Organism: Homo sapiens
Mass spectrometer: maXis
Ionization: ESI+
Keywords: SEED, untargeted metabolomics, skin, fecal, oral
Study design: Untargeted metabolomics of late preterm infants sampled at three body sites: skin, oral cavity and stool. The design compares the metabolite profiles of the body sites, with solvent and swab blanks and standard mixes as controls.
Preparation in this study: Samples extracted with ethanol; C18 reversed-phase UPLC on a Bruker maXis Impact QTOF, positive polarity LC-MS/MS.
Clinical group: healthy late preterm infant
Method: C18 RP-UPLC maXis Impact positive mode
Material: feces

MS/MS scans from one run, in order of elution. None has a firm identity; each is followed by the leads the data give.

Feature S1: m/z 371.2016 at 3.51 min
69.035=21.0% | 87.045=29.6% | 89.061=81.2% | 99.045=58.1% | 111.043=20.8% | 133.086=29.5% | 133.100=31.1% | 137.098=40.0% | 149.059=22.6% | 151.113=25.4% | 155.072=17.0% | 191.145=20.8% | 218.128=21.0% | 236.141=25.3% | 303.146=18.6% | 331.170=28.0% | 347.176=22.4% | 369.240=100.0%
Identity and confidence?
Fragments with one fitting formula: 89.061 C4H9O2+, 87.045 C4H7O2+. Often a marker: 89.061 (polyethylene glycol unit); isomers are possible.

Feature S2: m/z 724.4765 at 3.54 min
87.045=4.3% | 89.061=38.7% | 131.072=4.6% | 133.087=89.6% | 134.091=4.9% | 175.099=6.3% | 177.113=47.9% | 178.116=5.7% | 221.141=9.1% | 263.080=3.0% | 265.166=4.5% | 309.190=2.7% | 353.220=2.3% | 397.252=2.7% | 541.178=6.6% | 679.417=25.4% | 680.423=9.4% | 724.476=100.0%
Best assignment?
Mass differences fit C2H7N to 679.417. Fragments with one fitting formula: 89.061 C4H9O2+. Often a marker: 89.061 (polyethylene glycol unit); isomers are possible.

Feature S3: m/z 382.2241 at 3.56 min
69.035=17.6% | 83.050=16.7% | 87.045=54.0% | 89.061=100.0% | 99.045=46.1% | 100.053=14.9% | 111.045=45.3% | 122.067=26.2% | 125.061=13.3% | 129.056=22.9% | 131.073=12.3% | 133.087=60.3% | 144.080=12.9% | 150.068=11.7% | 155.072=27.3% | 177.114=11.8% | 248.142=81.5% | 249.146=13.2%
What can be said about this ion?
Fragments with one fitting formula: 89.061 C4H9O2+, 87.045 C4H7O2+. Often a marker: 89.061 (polyethylene glycol unit); isomers are possible. Candidate ion formulas, none certain: C20H32NO6+ (score 0.44, explains 91%).

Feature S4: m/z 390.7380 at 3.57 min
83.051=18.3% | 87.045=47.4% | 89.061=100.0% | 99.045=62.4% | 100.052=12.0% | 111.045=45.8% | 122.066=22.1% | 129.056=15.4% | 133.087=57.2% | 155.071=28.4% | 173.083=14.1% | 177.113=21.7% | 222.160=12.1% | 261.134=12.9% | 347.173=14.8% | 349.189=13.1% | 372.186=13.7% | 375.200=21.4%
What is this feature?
Fragments with one fitting formula: 89.061 C4H9O2+, 87.045 C4H7O2+, 83.051 C5H7O+. Often a marker: 89.061 (polyethylene glycol unit); isomers are possible.

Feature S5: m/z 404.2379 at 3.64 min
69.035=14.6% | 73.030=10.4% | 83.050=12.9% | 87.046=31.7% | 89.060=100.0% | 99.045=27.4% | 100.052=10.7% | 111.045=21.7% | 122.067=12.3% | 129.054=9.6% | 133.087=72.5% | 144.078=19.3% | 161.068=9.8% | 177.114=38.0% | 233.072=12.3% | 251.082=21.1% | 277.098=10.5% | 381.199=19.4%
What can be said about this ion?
Fragments with one fitting formula: 89.060 C4H9O2+, 87.046 C4H7O2+, 73.030 C3H5O2+. Often a marker: 89.060 (polyethylene glycol unit); isomers are possible.

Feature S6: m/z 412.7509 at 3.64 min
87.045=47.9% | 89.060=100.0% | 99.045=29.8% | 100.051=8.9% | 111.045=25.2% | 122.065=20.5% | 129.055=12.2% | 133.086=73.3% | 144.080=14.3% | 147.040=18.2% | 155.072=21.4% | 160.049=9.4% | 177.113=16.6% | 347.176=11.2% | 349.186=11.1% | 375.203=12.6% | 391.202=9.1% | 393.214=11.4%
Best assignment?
Fragments with one fitting formula: 89.060 C4H9O2+, 87.045 C4H7O2+. Often a marker: 89.060 (polyethylene glycol unit); isomers are possible.

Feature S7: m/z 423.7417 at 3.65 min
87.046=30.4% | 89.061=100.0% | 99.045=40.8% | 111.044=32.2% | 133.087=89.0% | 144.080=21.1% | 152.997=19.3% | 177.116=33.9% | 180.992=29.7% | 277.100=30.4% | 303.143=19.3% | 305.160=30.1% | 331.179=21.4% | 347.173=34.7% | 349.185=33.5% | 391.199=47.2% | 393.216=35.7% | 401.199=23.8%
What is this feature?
Fragments with one fitting formula: 89.061 C4H9O2+, 87.046 C4H7O2+. Often a marker: 89.061 (polyethylene glycol unit); isomers are possible.

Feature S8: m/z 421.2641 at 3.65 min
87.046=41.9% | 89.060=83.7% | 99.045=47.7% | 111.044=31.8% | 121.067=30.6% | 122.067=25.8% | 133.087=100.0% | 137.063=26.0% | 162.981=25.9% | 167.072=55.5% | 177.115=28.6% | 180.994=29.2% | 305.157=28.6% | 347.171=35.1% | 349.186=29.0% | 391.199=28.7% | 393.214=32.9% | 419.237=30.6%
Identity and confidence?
Fragments with one fitting formula: 89.060 C4H9O2+, 87.046 C4H7O2+. Often a marker: 89.060 (polyethylene glycol unit); isomers are possible.

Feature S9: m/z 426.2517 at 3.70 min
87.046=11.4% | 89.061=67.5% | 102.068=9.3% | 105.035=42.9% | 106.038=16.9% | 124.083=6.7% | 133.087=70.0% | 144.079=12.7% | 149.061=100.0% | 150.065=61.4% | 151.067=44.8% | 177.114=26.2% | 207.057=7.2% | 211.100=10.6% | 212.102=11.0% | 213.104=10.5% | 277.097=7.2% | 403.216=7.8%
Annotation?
Fragments with one fitting formula: 89.061 C4H9O2+, 87.046 C4H7O2+. Often a marker: 89.061 (polyethylene glycol unit); isomers are possible.

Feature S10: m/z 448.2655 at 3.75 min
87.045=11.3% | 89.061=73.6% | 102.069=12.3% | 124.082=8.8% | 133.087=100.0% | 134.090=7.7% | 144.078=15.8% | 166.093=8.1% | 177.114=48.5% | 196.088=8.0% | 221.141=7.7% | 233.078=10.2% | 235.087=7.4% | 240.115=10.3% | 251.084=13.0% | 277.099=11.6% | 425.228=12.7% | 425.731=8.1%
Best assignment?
Fragments with one fitting formula: 89.061 C4H9O2+, 87.045 C4H7O2+. Often a marker: 89.061 (polyethylene glycol unit); isomers are possible.

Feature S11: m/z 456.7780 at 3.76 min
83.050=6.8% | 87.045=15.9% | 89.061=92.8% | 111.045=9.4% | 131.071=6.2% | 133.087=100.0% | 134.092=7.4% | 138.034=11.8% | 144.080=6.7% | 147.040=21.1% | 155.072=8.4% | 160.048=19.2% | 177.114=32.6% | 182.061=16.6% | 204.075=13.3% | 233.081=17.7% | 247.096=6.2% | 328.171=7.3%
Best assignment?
Fragments with one fitting formula: 89.061 C4H9O2+, 87.045 C4H7O2+. Often a marker: 89.061 (polyethylene glycol unit); isomers are possible.

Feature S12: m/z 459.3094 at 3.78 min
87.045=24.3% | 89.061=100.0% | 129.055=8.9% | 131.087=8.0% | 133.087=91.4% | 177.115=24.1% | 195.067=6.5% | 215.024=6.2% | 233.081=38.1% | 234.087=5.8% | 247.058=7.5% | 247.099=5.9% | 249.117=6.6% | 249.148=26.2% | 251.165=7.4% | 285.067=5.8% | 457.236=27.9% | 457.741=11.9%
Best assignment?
Fragments with one fitting formula: 89.061 C4H9O2+, 87.045 C4H7O2+. Often a marker: 89.061 (polyethylene glycol unit); isomers are possible.

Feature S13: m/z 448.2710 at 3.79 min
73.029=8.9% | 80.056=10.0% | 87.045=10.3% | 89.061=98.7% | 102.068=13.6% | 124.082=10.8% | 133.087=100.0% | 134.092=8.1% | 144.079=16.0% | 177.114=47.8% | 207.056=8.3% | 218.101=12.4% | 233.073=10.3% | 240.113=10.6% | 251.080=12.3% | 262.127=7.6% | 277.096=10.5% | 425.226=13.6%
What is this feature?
Fragments with one fitting formula: 89.061 C4H9O2+, 87.045 C4H7O2+, 73.029 C3H5O2+. Often a marker: 89.061 (polyethylene glycol unit); isomers are possible.

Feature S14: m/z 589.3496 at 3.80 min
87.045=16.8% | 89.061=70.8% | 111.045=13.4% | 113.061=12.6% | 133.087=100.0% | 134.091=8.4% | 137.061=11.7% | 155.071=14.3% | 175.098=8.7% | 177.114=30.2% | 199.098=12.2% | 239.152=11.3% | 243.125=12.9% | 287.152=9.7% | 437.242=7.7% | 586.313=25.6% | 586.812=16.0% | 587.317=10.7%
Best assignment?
Fragments with one fitting formula: 89.061 C4H9O2+, 87.045 C4H7O2+. Often a marker: 89.061 (polyethylene glycol unit); isomers are possible.

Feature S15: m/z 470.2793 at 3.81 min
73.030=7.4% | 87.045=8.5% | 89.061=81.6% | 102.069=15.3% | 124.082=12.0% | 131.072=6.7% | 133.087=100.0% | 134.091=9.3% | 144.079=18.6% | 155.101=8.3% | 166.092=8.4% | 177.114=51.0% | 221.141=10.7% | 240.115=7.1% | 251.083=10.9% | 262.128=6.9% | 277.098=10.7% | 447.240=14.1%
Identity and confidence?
Fragments with one fitting formula: 89.061 C4H9O2+, 87.045 C4H7O2+, 73.030 C3H5O2+. Often a marker: 89.061 (polyethylene glycol unit); isomers are possible.

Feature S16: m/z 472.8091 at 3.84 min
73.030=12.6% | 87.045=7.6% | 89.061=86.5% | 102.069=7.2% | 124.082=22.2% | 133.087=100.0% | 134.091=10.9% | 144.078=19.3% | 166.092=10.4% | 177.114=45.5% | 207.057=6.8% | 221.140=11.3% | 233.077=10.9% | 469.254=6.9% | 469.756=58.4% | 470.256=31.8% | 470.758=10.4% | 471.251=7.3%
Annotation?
Fragments with one fitting formula: 89.061 C4H9O2+, 87.045 C4H7O2+, 73.030 C3H5O2+. Often a marker: 89.061 (polyethylene glycol unit); isomers are possible.

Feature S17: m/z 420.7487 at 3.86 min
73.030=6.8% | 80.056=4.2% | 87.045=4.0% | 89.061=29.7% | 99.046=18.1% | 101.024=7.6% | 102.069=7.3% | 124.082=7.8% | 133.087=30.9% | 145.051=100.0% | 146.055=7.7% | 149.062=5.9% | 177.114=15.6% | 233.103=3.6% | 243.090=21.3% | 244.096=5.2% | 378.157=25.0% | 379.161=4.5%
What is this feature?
Fragments with one fitting formula: 89.061 C4H9O2+, 73.030 C3H5O2+. Often a marker: 89.061 (polyethylene glycol unit); isomers are possible.

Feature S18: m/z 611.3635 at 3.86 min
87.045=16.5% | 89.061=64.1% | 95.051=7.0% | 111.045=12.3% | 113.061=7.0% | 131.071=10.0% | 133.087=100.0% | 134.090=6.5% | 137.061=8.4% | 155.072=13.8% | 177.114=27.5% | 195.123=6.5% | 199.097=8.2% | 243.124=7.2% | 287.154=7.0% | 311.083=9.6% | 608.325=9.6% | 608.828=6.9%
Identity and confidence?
Fragments with one fitting formula: 89.061 C4H9O2+, 87.045 C4H7O2+. Often a marker: 89.061 (polyethylene glycol unit); isomers are possible. Candidate ion formulas, none certain: C36H51O8+ (score 0.26, explains 84%).

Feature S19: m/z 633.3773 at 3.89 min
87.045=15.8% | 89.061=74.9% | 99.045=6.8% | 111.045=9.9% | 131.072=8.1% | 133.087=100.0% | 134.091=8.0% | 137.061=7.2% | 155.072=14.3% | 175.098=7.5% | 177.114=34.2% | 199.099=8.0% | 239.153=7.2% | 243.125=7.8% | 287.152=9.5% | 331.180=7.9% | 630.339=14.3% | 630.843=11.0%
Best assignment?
Fragments with one fitting formula: 89.061 C4H9O2+, 87.045 C4H7O2+. Often a marker: 89.061 (polyethylene glycol unit); isomers are possible. Candidate ion formulas, none certain: C28H57O15+ (score 0.08, explains 87%).

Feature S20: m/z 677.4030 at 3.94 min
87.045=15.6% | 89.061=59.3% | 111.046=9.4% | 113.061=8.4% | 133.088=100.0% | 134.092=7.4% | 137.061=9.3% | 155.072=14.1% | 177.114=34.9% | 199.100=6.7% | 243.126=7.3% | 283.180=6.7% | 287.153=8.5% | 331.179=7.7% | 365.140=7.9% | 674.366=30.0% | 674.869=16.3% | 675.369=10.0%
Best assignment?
Fragments with one fitting formula: 89.061 C4H9O2+, 87.045 C4H7O2+. Often a marker: 89.061 (polyethylene glycol unit); isomers are possible.

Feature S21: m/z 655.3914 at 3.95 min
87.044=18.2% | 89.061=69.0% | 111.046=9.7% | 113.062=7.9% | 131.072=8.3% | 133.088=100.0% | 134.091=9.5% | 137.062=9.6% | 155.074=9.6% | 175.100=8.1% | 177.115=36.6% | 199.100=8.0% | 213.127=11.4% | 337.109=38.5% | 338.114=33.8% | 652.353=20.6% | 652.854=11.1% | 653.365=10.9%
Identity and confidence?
Fragments with one fitting formula: 113.062 C6H9O2+, 89.061 C4H9O2+, 87.044 C4H7O2+. Often a marker: 89.061 (polyethylene glycol unit); isomers are possible.

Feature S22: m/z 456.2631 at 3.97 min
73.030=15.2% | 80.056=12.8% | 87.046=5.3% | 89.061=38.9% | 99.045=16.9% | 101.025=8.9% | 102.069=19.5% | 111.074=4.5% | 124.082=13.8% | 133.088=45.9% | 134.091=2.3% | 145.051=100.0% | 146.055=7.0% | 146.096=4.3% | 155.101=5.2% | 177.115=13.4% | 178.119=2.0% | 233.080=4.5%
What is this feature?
Fragments with one fitting formula: 89.061 C4H9O2+, 87.046 C4H7O2+, 73.030 C3H5O2+. Often a marker: 89.061 (polyethylene glycol unit); isomers are possible.

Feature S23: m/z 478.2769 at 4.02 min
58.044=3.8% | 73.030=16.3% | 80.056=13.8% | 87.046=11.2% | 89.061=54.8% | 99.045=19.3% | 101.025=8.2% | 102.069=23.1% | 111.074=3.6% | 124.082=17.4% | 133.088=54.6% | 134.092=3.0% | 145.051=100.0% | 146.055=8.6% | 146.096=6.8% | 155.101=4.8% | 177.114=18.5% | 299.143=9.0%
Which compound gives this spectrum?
Fragments with one fitting formula: 89.061 C4H9O2+, 87.046 C4H7O2+, 73.030 C3H5O2+. Often a marker: 89.061 (polyethylene glycol unit); isomers are possible.

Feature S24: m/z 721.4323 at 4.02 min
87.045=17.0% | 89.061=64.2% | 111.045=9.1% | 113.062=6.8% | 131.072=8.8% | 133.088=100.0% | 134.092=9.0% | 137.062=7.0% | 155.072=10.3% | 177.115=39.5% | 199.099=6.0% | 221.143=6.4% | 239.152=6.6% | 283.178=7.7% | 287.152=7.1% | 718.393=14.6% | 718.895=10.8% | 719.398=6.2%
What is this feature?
Fragments with one fitting formula: 89.061 C4H9O2+, 87.045 C4H7O2+. Often a marker: 89.061 (polyethylene glycol unit); isomers are possible.

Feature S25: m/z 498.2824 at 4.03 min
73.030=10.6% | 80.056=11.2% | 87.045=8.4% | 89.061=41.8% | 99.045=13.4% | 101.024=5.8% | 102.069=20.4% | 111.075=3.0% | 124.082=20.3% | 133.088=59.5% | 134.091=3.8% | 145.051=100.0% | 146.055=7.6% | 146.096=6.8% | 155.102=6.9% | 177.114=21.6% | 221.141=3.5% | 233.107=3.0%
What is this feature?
Ion formula probably C22H45NO9P+. This spectrum alone may not be enough to confirm it. Estimated probability 0.55.
Annotated peaks: 73.030: C3H5O2+; 87.045: C4H7O2+; 89.061: C4H9O2+; 99.045: C5H7O2+; 101.024: C4H5O3+; 133.088: C6H13O3+; 145.051: C6H9O4+; 146.096: C10H12N+; 177.114: C8H17O4+
